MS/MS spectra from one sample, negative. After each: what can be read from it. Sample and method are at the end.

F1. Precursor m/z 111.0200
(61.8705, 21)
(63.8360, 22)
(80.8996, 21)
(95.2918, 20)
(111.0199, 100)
Ion formula C4H3N2O2-; adduct and structure open. A better scan would help confirm this. Eluted at 133 s. Collision energy 57.

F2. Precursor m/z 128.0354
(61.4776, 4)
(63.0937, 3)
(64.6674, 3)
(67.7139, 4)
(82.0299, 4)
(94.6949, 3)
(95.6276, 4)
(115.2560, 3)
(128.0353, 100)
Ion formula C5H6NO3-; adduct and structure open. A better scan would help confirm this. Eluted at 140 s. Collision energy 57.

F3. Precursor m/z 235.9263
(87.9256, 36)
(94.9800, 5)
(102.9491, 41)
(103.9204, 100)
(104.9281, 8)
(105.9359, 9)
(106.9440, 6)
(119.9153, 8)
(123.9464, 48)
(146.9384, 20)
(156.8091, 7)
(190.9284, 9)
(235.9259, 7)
Reads as inorganic or metal-containing ion. Eluted at 134 s. Collision energy 57.

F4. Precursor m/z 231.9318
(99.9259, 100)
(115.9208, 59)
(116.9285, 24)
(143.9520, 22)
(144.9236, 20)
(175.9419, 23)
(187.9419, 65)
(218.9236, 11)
Reads as inorganic or metal-containing ion. Eluted at 138 s. Collision energy 57.

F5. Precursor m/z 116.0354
(72.0456, 23) = C3H6NO- (CO2 lost)
(73.0296, 65) = C3H5O2- (HNCO lost)
(88.0402, 5) = C3H6NO2- (CO lost)
(89.0144, 14)
(98.0249, 48) = C4H4NO2- (H2O lost)
(99.0089, 10) = C4H3O3- (NH3 lost)
(99.9259, 100)
(116.0352, 19) = precursor
Ion formula C4H6NO3-; adduct and structure open. Eluted at 142 s. Collision energy 57.

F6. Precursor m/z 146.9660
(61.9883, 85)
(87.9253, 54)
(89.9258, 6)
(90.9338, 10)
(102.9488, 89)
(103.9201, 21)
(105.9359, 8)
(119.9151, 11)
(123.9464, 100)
Reads as inorganic or metal-containing ion. The spectrum may be mixed. Eluted at 131 s. Collision energy 57.

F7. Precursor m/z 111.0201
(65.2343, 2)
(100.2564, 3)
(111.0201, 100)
Ion formula C4H3N2O2-; adduct and structure open. A better scan would help confirm this. Eluted at 143 s. Collision energy 57.

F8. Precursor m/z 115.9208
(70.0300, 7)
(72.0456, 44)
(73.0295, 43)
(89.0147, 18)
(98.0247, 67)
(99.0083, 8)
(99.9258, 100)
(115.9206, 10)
Formula: undetermined. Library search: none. The spectrum may be mixed. Eluted at 139 s. Collision energy 57.

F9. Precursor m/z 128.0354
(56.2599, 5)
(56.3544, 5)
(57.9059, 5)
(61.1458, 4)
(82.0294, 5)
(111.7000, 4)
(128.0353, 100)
Ion formula C5H6NO3-; adduct and structure open. A better scan would help confirm this. Eluted at 135 s. Collision energy 57.

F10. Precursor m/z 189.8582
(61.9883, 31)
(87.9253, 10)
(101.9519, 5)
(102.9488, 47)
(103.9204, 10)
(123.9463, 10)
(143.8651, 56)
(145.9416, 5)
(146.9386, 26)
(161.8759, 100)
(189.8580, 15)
Reads as inorganic or metal-containing ion. Eluted at 134 s. Collision energy 57.

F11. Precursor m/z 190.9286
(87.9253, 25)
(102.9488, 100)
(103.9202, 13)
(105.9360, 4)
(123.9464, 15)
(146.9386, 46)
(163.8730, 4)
Reads as inorganic or metal-containing ion. Eluted at 141 s. Collision energy 57.

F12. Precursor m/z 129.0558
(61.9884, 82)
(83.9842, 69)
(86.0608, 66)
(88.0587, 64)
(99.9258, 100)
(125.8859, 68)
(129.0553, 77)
Ion formula C6H9O3-; adduct and structure open. A better scan would help confirm this. Much of the strong signal is not assigned to this ion. Eluted at 140 s. Collision energy 57.

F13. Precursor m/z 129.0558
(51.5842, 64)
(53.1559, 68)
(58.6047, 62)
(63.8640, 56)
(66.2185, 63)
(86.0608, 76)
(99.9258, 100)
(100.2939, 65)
Ion formula C6H9O3-; adduct and structure open. A better scan would help confirm this. Much of the strong signal is not assigned to this ion. Eluted at 135 s. Collision energy 57.

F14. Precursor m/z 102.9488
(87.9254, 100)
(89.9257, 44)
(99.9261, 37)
Reads as inorganic or metal-containing ion. A better scan would help confirm this. Eluted at 142 s. Collision energy 57.

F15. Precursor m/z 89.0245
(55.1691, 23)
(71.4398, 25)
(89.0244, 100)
Ion formula probably C3H5O3-. A better scan would help confirm this. Eluted at 140 s. Collision energy 57.

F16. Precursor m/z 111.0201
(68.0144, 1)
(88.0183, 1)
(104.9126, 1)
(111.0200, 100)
C4H3N2O2-; most likely C4H4N2O2 as [M-H]-. No structure assigned. Eluted at 138 s. Collision energy 57.

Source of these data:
Study organism: Eggerthella lenta
Mass spectrometer: Thermo Q Exactive HF hybrid Orbitrap
This injection: strain: 2243; arg group: R; material: Bacterial culture supernatant; chromatography: HILIC; ACQUITY UPLC BEH Amide (150 x 2.1mm,1.7um); time point: TP3
Study: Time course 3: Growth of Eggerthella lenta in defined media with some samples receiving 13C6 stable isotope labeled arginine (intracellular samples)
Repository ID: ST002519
